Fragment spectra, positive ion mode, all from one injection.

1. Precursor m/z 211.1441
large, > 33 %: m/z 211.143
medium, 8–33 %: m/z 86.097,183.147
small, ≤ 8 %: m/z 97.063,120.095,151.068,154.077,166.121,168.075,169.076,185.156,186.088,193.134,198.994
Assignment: Ion C11H19N2O2+, likely [M+H]+ of C11H18N2O2; structure open. Likely class: Carboxylic acids and derivatives. Retention time: 488 s.
Ranked candidates for C11H18N2O2 [M+H]+: Cyclo(proline-leucine), CC(C)CC1NC(=O)C2CCCN2C1=O, p=15%; 3-butan-2-yl-6-cyclopropylpiperazine-2,5-dione, CCC(C)C1NC(=O)C(C2CC2)NC1=O, p=3%; something else, p=82%
Fragment ions: 86.097 = C5H12N+ loss of C6H7NO2; 97.063 = C6H9O+ loss of C5H10N2O; 166.121 = C10H16NO+ loss of CH3NO; 183.147 = C10H19N2O+ loss of CO; 193.134 = C11H17N2O+ loss of H2O; 211.143 = C11H19N2O2+ (precursor)

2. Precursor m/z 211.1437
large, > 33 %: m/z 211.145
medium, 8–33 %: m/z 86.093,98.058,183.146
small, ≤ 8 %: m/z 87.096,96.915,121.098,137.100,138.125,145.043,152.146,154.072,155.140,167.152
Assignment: Tentatively Cyclo(proline-leucine), CC(C)CC1NC(=O)C2CCCN2C1=O or a related isomer (C11H18N2O2, [M+H]+). Retention time: 490 s.

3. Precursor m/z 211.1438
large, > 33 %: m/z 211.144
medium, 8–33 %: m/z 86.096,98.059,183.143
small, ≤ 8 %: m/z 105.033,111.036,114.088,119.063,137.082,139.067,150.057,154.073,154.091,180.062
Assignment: The ion is C11H19N2O2+. Retention time: 491 s.

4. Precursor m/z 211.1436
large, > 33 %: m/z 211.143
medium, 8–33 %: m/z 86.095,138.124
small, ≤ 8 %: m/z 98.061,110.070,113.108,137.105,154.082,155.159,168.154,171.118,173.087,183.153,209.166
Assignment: Ion C11H19N2O2+, likely [M+H]+ of C11H18N2O2; structure open. Retention time: 493 s.

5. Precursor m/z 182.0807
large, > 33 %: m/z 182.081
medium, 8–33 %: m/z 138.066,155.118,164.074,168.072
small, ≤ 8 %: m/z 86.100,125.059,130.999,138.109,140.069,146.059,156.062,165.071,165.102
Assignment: Best ion formula, uncertain: C9H12NO3+. Retention time: 497 s.

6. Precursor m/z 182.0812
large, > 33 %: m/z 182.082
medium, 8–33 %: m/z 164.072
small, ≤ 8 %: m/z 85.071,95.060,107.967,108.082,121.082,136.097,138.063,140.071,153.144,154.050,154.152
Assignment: Best ion formula, uncertain: C9H12NO3+. Retention time: 498 s.

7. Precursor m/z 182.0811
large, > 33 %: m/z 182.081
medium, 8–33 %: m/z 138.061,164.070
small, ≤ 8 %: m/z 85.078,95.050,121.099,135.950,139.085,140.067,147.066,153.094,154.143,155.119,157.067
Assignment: Ion C9H12NO3+, likely [M+H]+ of C9H11NO3; structure open. Retention time: 499 s.

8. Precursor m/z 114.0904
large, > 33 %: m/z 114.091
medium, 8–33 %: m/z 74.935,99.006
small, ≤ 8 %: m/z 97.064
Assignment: The ion is C6H12NO+. This scan alone may not settle the call. Retention time: 501 s.

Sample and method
Source: Escherichia coli
Acquired on: maXis 4G
Material: culture supernatant
Medium: tryptic soy broth
Extract: solid-phase extraction, methanol eluate
Data set: AMG Bloom Attack
